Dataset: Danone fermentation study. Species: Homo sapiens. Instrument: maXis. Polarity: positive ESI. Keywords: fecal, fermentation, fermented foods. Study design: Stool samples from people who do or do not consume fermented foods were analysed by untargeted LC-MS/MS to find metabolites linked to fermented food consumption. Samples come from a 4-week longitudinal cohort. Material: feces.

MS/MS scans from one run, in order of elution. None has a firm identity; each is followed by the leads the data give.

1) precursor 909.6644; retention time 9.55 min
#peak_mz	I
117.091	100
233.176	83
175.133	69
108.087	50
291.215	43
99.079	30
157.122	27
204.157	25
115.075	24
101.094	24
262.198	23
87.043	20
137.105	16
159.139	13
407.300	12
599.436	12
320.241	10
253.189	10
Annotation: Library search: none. No formula scored well. Fragments with one fitting formula: 117.091 C6H13O2+, 115.075 C6H11O2+.

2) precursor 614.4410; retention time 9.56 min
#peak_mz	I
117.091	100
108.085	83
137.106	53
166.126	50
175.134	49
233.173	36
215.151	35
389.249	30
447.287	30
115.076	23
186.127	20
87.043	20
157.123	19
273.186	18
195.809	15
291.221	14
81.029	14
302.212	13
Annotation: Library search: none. No formula scored well. Fragments with one fitting formula: 157.123 C9H17O2+, 117.091 C6H13O2+, 115.076 C6H11O2+, 87.043 C4H7O2+.

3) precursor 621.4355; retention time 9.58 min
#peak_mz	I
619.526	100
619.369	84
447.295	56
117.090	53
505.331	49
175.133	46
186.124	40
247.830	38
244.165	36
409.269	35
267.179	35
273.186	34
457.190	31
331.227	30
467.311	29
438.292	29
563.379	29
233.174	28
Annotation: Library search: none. No formula scored well.

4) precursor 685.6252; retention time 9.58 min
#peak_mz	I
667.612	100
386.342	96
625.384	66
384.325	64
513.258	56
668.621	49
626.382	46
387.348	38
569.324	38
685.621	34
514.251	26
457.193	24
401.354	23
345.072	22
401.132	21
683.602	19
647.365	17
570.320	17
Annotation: Tentative composition C44H81N2O3+. This scan alone may not settle the call.

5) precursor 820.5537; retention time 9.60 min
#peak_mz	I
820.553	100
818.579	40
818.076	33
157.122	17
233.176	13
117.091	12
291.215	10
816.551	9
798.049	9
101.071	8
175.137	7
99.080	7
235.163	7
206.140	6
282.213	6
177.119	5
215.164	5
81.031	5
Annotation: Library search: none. No formula scored well. Fragments with one fitting formula: 157.122 C9H17O2+, 117.091 C6H13O2+, 101.071 C4H9N2O+, 99.080 C6H11O+.

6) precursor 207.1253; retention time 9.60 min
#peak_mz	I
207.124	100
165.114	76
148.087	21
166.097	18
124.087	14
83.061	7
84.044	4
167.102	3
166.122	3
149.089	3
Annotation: C10H15N4O+; most likely C10H14N4O as [M+H]+. No structure assigned. Confidence 0.81.
Fragment ions: 83.061 = C4H7N2+ (loss of C6H8N2O); 84.044 = C4H6NO+ (loss of C6H9N3); 124.087 = C6H10N3+ (loss of C4H5NO); 148.087 = C8H10N3+ (loss of C2H5NO); 165.114 = C8H13N4+ (loss of C2H2O); 166.097 = C8H12N3O+ (loss of C2H3N); 207.124 = precursor

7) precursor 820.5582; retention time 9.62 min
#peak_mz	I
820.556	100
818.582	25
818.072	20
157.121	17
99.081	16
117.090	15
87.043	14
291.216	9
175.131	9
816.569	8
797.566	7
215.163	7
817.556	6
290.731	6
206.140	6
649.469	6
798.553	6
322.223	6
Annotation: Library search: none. No formula scored well. Fragments with one fitting formula: 99.081 C6H11O+.

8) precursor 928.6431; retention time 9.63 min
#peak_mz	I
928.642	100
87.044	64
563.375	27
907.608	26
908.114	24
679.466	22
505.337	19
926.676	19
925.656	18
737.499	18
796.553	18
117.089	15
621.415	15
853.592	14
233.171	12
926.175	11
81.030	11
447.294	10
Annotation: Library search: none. No formula scored well. Fragments with one fitting formula: 87.044 C4H7O2+.

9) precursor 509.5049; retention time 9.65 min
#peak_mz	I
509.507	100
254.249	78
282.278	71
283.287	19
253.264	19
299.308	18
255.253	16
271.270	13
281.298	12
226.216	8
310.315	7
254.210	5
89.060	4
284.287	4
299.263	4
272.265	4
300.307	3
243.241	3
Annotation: Composition C32H65N2O2+; not identified further. This scan alone may not settle the call.

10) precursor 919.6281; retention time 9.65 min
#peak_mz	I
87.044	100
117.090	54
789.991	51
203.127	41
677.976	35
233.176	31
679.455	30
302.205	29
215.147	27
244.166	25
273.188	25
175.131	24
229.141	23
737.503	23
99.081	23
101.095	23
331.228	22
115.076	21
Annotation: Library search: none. No formula scored well. Fragments with one fitting formula: 115.076 C6H11O2+, 99.081 C6H11O+, 87.044 C4H7O2+.

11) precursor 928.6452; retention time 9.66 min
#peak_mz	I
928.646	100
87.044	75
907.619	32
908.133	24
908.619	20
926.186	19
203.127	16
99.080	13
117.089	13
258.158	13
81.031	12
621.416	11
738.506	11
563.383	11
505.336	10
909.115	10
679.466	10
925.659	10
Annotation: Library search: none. No formula scored well. Fragments with one fitting formula: 99.080 C6H11O+, 87.044 C4H7O2+.

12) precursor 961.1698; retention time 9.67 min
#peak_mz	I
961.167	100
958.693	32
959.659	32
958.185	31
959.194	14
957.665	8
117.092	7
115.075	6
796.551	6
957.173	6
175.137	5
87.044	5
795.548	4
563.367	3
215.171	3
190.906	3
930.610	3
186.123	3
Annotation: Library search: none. No formula scored well. Fragments with one fitting formula: 117.092 C6H13O2+, 87.044 C4H7O2+.

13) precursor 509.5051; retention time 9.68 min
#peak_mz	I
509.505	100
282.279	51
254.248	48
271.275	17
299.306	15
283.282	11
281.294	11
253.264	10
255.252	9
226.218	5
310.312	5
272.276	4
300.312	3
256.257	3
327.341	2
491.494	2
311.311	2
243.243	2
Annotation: [M+H]+ of C32H64N2O2; a weak lead is N-[2-(tetradecanoylamino)ethyl]hexadecanamide, CCCCCCCCCCCCCCCC(=O)NCCNC(=O)CCCCCCCCCCCCC or something close to it. Class: Fatty Acyls. Confidence 0.50.
Fragment ions: 253.264 = C16H33N2+; 254.248 = C16H32NO+; 271.275 = C16H35N2O+; 282.279 = C18H36NO+; 299.306 = C18H39N2O+; 310.312 = C20H40NO+ (loss of C12H25NO); 509.505 = precursor
Ranked candidates for C32H64N2O2 [M+H]+: N-[2-(tetradecanoylamino)ethyl]hexadecanamide, CCCCCCCCCCCCCCCC(=O)NCCNC(=O)CCCCCCCCCCCCC 50%; not listed 50%

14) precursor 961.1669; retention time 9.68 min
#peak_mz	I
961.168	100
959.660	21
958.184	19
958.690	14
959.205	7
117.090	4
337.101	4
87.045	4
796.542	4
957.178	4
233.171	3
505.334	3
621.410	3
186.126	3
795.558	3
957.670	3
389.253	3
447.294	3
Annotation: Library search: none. No formula scored well.

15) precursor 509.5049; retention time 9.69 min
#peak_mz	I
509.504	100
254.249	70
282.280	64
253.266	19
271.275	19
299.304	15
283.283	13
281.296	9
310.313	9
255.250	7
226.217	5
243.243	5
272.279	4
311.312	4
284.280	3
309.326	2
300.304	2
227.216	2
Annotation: Composition C32H65N2O2+; not identified further. This scan alone may not settle the call.

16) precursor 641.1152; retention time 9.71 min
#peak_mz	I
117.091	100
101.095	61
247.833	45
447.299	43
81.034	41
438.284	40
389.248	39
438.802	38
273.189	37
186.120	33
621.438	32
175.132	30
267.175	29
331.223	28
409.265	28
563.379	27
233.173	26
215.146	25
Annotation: Tentative composition C30H25O16+. This scan alone may not settle the call. Much of the strong signal is not assigned to this ion.

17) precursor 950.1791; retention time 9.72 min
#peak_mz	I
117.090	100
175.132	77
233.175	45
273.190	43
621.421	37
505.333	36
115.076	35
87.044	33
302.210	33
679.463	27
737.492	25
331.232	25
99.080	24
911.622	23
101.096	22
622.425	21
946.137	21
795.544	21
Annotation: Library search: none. No formula scored well. Fragments with one fitting formula: 115.076 C6H11O2+, 99.080 C6H11O+, 87.044 C4H7O2+.

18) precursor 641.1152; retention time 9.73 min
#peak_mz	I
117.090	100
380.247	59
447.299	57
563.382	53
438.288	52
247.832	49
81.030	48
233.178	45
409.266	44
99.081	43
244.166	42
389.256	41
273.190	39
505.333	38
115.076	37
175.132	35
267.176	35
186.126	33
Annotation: Tentative composition C30H25O16+. This scan alone may not settle the call. Much of the strong signal is not assigned to this ion.

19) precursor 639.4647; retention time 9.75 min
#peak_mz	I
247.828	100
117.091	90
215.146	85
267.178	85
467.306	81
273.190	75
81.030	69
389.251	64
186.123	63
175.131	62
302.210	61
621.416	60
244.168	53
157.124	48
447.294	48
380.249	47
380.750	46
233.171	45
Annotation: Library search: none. No formula scored well. Fragments with one fitting formula: 117.091 C6H13O2+.

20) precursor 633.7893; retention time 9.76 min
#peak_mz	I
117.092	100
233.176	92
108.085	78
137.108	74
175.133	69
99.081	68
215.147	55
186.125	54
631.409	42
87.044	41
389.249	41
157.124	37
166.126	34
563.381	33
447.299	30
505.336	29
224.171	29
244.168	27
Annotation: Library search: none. No formula scored well. Fragments with one fitting formula: 137.108 C8H13N2+, 117.092 C6H13O2+, 87.044 C4H7O2+.

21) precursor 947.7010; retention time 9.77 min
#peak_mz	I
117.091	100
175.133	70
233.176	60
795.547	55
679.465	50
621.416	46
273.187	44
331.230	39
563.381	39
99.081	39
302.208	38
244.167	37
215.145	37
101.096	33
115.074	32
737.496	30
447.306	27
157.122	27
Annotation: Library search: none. No formula scored well. Fragments with one fitting formula: 157.122 C9H17O2+, 117.091 C6H13O2+, 101.096 C6H13O+.

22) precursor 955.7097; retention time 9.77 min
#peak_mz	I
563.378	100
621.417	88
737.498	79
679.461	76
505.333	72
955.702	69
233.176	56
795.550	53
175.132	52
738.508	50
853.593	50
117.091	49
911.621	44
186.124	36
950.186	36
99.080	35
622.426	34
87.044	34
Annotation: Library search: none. No formula scored well. Fragments with one fitting formula: 117.091 C6H13O2+, 99.080 C6H11O+, 87.044 C4H7O2+.

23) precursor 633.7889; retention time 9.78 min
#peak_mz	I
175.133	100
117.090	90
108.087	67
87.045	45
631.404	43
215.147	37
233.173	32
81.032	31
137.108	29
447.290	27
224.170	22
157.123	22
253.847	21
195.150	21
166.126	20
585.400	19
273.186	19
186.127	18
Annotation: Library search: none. No formula scored well. Fragments with one fitting formula: 157.123 C9H17O2+, 137.108 C8H13N2+.

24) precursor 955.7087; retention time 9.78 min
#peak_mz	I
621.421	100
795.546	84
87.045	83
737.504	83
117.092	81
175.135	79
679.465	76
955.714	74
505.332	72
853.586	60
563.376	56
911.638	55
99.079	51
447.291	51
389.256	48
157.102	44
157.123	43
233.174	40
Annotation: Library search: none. No formula scored well. Fragments with one fitting formula: 157.123 C9H17O2+, 117.092 C6H13O2+.

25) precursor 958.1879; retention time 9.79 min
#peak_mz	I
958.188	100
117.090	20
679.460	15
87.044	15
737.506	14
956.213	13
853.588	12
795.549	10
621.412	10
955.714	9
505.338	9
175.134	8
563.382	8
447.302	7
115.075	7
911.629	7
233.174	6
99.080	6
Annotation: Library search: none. No formula scored well. Fragments with one fitting formula: 99.080 C6H11O+, 87.044 C4H7O2+.
